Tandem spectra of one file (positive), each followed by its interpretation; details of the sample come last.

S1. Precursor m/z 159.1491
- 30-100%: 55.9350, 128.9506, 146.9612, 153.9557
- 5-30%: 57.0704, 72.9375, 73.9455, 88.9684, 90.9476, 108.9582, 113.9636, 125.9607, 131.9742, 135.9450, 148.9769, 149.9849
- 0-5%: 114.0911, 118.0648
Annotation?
Likely inorganic or metal-containing ion. Estimated probability 0.80. The spectrum may be mixed. Observed at 289 s. Energy setting: 30.

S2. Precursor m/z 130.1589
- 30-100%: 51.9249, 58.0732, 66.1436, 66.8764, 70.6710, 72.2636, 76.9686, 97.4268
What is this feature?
Composition C8H20N+; not identified further. Much of the strong signal is not assigned to this ion. Observed at 289 s. Energy setting: 30.

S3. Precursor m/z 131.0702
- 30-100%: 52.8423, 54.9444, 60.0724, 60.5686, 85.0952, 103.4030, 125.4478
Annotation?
Ion formula probably C6H11O3+. Much of the strong signal is not assigned to this ion. Observed at 291 s. Energy setting: 30.

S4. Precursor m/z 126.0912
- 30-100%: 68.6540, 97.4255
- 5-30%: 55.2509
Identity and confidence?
Ion formula probably C7H12NO+. A better scan would help confirm this. Much of the strong signal is not assigned to this ion. Observed at 291 s. Energy setting: 30.

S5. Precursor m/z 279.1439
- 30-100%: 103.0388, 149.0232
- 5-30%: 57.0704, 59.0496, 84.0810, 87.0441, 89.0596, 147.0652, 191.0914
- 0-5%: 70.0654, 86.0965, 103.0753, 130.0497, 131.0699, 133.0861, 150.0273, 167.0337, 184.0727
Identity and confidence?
Likely formula C12H22O7 ([M+H]+, ion C12H23O7+). Estimated probability 0.72. The spectrum may be mixed. Observed at 292 s. Energy setting: 30.
Peak formulas, by exact mass: 191.0914 = C8H15O5+ loss of C4H8O2; 149.0232 = C8H5O3+ loss of C4H18O4; 147.0652 = C6H11O4+ loss of C6H12O3; 103.0388 = C4H7O3+ loss of C8H16O4; 89.0596 = C4H9O2+ loss of C8H14O5; 87.0441 = C4H7O2+ loss of C8H16O5; 59.0496 = C3H7O+; 57.0704 = C4H9+
Chance of each structure for C12H22O7 [M+H]+: 1,4,7,10,13,16-hexaoxacyclooctadecan-2-one, O=C1COCCOCCOCCOCCOCCO1: 0.44; C1=COCCOOCCOCCOCCOCCO1 (in silico): 0.03; something else: 0.53

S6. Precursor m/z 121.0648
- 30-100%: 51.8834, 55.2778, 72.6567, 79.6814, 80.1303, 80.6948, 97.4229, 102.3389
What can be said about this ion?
Ion formula probably C8H9O+. May be an in-source fragment. Much of the strong signal is not assigned to this ion. The spectrum may be mixed. Observed at 292 s. Energy setting: 30.

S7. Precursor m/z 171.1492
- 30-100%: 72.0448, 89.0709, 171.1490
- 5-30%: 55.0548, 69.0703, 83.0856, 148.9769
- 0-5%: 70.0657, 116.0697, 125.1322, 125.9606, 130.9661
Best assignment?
Likely formula C9H18N2O ([M+H]+, ion C9H19N2O+). Estimated probability 0.90. Observed at 292 s. Energy setting: 30.
Peak formulas, by exact mass: 171.1490 = C9H19N2O+ (precursor); 89.0709 = C3H9N2O+ loss of C6H10; 83.0856 = C6H11+ loss of C3H8N2O; 72.0448 = C3H6NO+ loss of C6H13N; 69.0703 = C5H9+ loss of C4H10N2O; 55.0548 = C4H7+ loss of C5H12N2O
Chance of each structure for C9H18N2O [M+H]+: 3-Cyclohexyl-1,1-dimethylurea, CN(C)C(=O)NC1CCCCC1: 0.28; something else: 0.72

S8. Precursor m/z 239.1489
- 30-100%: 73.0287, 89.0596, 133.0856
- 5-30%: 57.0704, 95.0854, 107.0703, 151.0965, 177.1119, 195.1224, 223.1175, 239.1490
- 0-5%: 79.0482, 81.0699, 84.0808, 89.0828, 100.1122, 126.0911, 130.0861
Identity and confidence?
Likely pentaethylene glycol, OCCOCCOCCOCCOCCO (C10H22O6, [M+H]+). Likely class: Organooxygen compounds. Estimated probability 0.87. Observed at 292 s. Energy setting: 30.
Peak formulas, by exact mass: 239.1490 = C10H23O6+ (precursor); 223.1175 = C9H19O6+ loss of CH4; 195.1224 = C8H19O5+ loss of C2H4O; 177.1119 = C8H17O4+ (piece *CCOCCOCCOCCO); 151.0965 = C6H15O4+ (piece *OCCOCCOCCO); 107.0703 = C4H11O3+ (piece *OCCOCCO); 95.0854 = C7H11+ loss of C3H12O6; 89.0596 = C4H9O2+ (piece *CCOCCO); 73.0287 = C3H5O2+ loss of C7H18O4; 57.0704 = C4H9+ loss of C6H14O6
Chance of each structure for C10H22O6 [M+H]+: pentaethylene glycol, OCCOCCOCCOCCOCCO: 0.87; something else: 0.13

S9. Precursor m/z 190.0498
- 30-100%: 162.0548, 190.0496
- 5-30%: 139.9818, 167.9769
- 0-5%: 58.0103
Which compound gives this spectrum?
Likely formula C10H7NO3 ([M+H]+, ion C10H8NO3+). Estimated probability 0.72. Observed at 293 s. Energy setting: 30.
Peak formulas, by exact mass: 190.0496 = C10H8NO3+ (precursor); 162.0548 = C9H8NO2+ loss of CO
Chance of each structure for C10H7NO3 [M+H]+: Kynurenic acid, O=C(O)c1cc(=O)c2ccccc2[nH]1: 0.34; (8-hydroxyquinolin-2-yl) formate, O=COc1ccc2cccc(O)c2n1: 0.05; something else: 0.61

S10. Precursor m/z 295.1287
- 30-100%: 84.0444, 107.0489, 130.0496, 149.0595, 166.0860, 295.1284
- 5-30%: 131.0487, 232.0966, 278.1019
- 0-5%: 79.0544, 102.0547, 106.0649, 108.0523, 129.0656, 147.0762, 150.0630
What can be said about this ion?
Tentatively NC(CCC(=O)NC(CC(=O)O)c1ccccc1)C(=O)O or a related isomer (C14H18N2O5, [M+H]+). Estimated probability 0.52. Observed at 294 s. Energy setting: 30.
Peak formulas, by exact mass: 295.1284 = C14H19N2O5+ (precursor); 278.1019 = C14H16NO5+ loss of NH3; 232.0966 = C13H14NO3+ loss of CH5NO2; 166.0860 = C9H12NO2+ loss of C5H7NO3; 149.0595 = C9H9O2+ loss of C5H10N2O3; 147.0762 = C5H11N2O3+ loss of C9H8O2; 131.0487 = C9H7O+ loss of C5H12N2O4; 130.0496 = C5H8NO3+ loss of C9H11NO2; 107.0489 = C7H7O+ loss of C7H12N2O4; 106.0649 = C7H8N+ loss of C7H11NO5; 84.0444 = C4H6NO+
Chance of each structure for C14H18N2O5 [M+H]+: NC(CCC(=O)NC(CC(=O)O)c1ccccc1)C(=O)O: 0.38; Glutamylphenylalanine, NC(CCC(=O)NC(Cc1ccccc1)C(=O)O)C(=O)O: 0.08; something else: 0.54

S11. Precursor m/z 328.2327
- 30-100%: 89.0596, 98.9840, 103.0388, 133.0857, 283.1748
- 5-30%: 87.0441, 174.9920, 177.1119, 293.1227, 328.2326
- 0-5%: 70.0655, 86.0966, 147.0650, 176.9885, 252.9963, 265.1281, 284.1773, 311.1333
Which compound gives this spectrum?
Tentatively CCOCCOCCOCCOCCOCCOCCO (C14H30O7, [M+NH4]+). Likely class: Organooxygen compounds. A better scan would help confirm this. Estimated probability 0.55. Observed at 295 s. Energy setting: 30.
Peak formulas, by exact mass: 328.2326 = C14H34NO7+ (precursor); 283.1748 = C12H27O7+ loss of C2H7N; 177.1119 = C8H17O4+ loss of C6H17NO3; 103.0388 = C4H7O3+; 89.0596 = C4H9O2+; 87.0441 = C4H7O2+
Chance of each structure for C14H30O7 [M+NH4]+: CCOCCOCCOCCOCCOCCOCCO: 0.55; something else: 0.45

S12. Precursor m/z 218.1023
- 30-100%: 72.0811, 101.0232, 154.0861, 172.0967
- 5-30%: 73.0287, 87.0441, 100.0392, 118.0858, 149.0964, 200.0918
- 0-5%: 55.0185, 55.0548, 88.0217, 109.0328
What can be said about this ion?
Likely 2-(3-carboxypropanoylamino)-3-methylbutanoic acid, CC(C)C(NC(=O)CCC(=O)O)C(=O)O (C9H15NO5, [M+H]+). Likely class: Carboxylic acids and derivatives. Estimated probability 0.73. Observed at 295 s. Energy setting: 30.
Peak formulas, by exact mass: 200.0918 = C9H14NO4+ loss of H2O; 172.0967 = C8H14NO3+ loss of CH2O2; 154.0861 = C8H12NO2+ loss of CH2O2 + H2O; 118.0858 = C5H12NO2+ (piece *NC(C(=O)O)C(C)C); 101.0232 = C4H5O3+ (piece *C(=O)CCC(=O)O); 100.0392 = C4H6NO2+ loss of C5H10O3; 87.0441 = C4H7O2+ loss of C5H9NO3; 73.0287 = C3H5O2+ loss of C6H11NO3; 72.0811 = C4H10N+ valine immonium
Chance of each structure for C9H15NO5 [M+H]+: 2-(3-carboxypropanoylamino)-3-methylbutanoic acid, CC(C)C(NC(=O)CCC(=O)O)C(=O)O: 0.73; something else: 0.27

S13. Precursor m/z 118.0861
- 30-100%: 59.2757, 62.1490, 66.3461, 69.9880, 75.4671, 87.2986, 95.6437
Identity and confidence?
Composition C5H12NO2+; not identified further. A better scan would help confirm this. Much of the strong signal is not assigned to this ion. Observed at 297 s. Energy setting: 30.

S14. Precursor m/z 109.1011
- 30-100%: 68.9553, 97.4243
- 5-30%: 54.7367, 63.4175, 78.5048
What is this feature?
Composition C8H13+; not identified further. May be an in-source fragment. Much of the strong signal is not assigned to this ion. Observed at 297 s. Energy setting: 30.

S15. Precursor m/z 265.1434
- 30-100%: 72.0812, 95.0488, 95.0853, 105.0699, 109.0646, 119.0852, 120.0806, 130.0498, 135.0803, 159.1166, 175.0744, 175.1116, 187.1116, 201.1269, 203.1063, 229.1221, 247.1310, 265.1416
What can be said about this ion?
Losses from the precursor: 2 H2O to 229.1221, CH2O2 + H2O to 201.1269, C6H10O4 to 119.0852. Fragments with one fitting formula: 159.1166 C12H15+, 135.0803 C9H11O+, 120.0806 C8H10N+, 119.0852 C9H11+, 109.0646 C7H9O+, 105.0699 C8H9+, 95.0853 C7H11+, 95.0488 C6H7O+, 72.0812 C4H10N+. Formula: undetermined. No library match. Observed at 297 s. Energy setting: 30.

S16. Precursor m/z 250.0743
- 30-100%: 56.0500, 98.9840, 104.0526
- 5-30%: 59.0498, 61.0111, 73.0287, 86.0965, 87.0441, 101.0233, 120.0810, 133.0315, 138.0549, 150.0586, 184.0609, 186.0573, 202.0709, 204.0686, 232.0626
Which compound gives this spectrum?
Likely N-succinyl methionine, CSCCC(NC(=O)CCC(=O)O)C(=O)O (C9H15NO5S, [M+H]+). Likely class: Carboxylic acids and derivatives. Estimated probability 0.75. Observed at 297 s. Energy setting: 30.
Peak formulas, by exact mass: 204.0686 = C8H14NO3S+ loss of CH2O2; 202.0709 = C8H12NO5+ loss of CH4S; 186.0573 = C8H12NO2S+ loss of CH2O2 + H2O; 184.0609 = C8H10NO4+ loss of CH6OS; 150.0586 = C5H12NO2S+ (piece *NC(CCSC)C(=O)O); 138.0549 = C7H8NO2+ loss of C2H8O3S; 133.0315 = C5H9O2S+ (piece *C(CCSC)C(=O)O); 120.0810 = C8H10N+ loss of CH6O5S; 104.0526 = C4H10NS+ loss of C5H6O5; 101.0233 = C4H5O3+ (piece *C(=O)CCC(=O)O); 87.0441 = C4H7O2+ loss of C5H9NO3S; 86.0965 = C5H12N+ loss of C4H4O5S; 73.0287 = C3H5O2+ loss of C6H11NO3S; 61.0111 = C2H5S+ loss of C7H11NO5; 59.0498 = C3H7O+ loss of C6H9NO4S; 56.0500 = C3H6N+ loss of C6H10O5S
Chance of each structure for C9H15NO5S [M+H]+: N-succinyl methionine, CSCCC(NC(=O)CCC(=O)O)C(=O)O: 0.75; something else: 0.25

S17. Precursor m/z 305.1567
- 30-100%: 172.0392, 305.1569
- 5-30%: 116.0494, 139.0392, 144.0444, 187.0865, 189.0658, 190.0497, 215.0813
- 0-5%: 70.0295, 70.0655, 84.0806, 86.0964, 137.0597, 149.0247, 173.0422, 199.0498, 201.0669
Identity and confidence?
[M+H]+ of C17H21NO4; probably fenoterol, CC(Cc1ccc(O)cc1)NCC(O)c1cc(O)cc(O)c1 or a near isomer. The selected precursor is its M+1 isotope peak. Estimated probability 0.81. The spectrum may be mixed. Observed at 298 s. Energy setting: 30.

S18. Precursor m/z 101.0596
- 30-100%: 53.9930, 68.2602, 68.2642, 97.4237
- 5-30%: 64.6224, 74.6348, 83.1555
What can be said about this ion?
Ion formula probably C5H9O2+. A better scan would help confirm this. Much of the strong signal is not assigned to this ion. Observed at 298 s. Energy setting: 30.

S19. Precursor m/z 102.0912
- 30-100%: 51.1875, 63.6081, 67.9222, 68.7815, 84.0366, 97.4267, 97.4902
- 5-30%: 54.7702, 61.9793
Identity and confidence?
Composition C5H12NO+; not identified further. May be an in-source fragment. Much of the strong signal is not assigned to this ion. The spectrum may be mixed. Observed at 298 s. Energy setting: 30.

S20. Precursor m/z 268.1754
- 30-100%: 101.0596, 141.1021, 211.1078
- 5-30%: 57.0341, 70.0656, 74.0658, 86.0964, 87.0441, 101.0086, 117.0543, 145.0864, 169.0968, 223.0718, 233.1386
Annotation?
Composition C11H26NO6+; not identified further. A better scan would help confirm this. Much of the strong signal is not assigned to this ion. Observed at 300 s. Energy setting: 30.

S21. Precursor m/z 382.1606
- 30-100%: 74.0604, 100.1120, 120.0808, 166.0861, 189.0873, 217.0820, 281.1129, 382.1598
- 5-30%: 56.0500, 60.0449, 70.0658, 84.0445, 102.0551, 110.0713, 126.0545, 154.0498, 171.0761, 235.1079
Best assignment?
Tentatively Asp-Thr-Phe, CC(O)C(NC(=O)C(N)CC(=O)O)C(=O)NC(Cc1ccccc1)C(=O)O or a related isomer (C17H23N3O7, [M+H]+). Estimated probability 0.52. Observed at 301 s. Energy setting: 30.
Peak formulas, by exact mass: 382.1598 = C17H24N3O7+ (precursor); 281.1129 = C13H17N2O5+ loss of C4H7NO2; 235.1079 = C12H15N2O3+ loss of C5H9NO4; 217.0820 = C8H13N2O5+ loss of C9H11NO2; 189.0873 = C7H13N2O4+ loss of C10H11NO3; 171.0761 = C7H11N2O3+; 166.0861 = C9H12NO2+; 154.0498 = C7H8NO3+; 126.0545 = C6H8NO2+; 120.0808 = C8H10N+; 110.0713 = C5H8N3+; 102.0551 = C4H8NO2+; 100.1120 = C6H14N+; 84.0445 = C4H6NO+; 74.0604 = C3H8NO+; 70.0658 = C4H8N+; 60.0449 = C2H6NO+; 56.0500 = C3H6N+
Chance of each structure for C17H23N3O7 [M+H]+: Thr-Asp-Phe, CC(O)C(N)C(=O)NC(CC(=O)O)C(=O)NC(Cc1ccccc1)C(=O)O: 0.11; Asp-Thr-Phe, CC(O)C(NC(=O)C(N)CC(=O)O)C(=O)NC(Cc1ccccc1)C(=O)O: 0.07; Glu-Ser-Phe, NC(CCC(=O)O)C(=O)NC(CO)C(=O)NC(Cc1ccccc1)C(=O)O: 0.03; something else: 0.79

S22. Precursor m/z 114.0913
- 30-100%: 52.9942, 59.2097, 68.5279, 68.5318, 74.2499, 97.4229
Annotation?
Ion formula probably C6H12NO+. A better scan would help confirm this. Much of the strong signal is not assigned to this ion. Observed at 302 s. Energy setting: 30.

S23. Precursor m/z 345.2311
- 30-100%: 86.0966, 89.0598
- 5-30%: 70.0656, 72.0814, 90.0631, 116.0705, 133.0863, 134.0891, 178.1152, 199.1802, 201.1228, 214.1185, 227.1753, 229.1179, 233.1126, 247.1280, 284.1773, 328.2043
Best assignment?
Composition C14H34NO8+; not identified further. Likely class: Organooxygen compounds. The selected precursor is its M+1 isotope peak. Estimated probability 0.98. Observed at 302 s. Energy setting: 30.

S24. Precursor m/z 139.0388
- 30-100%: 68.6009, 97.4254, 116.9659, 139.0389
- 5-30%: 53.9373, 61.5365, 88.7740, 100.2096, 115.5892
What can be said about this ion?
Ion formula probably C7H7O3+. A better scan would help confirm this. Much of the strong signal is not assigned to this ion. Observed at 302 s. Energy setting: 30.

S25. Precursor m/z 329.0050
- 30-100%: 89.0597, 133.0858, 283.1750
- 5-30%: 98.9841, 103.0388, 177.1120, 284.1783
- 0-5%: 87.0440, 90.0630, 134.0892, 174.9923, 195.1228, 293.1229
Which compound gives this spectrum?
Ion formula probably C9H19Cl3O4P+. The selected precursor is its M+2 isotope peak. The spectrum may be mixed. Observed at 302 s. Energy setting: 30.

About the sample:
Mass spectrometer: Thermo Scientific Q Exactive Plus
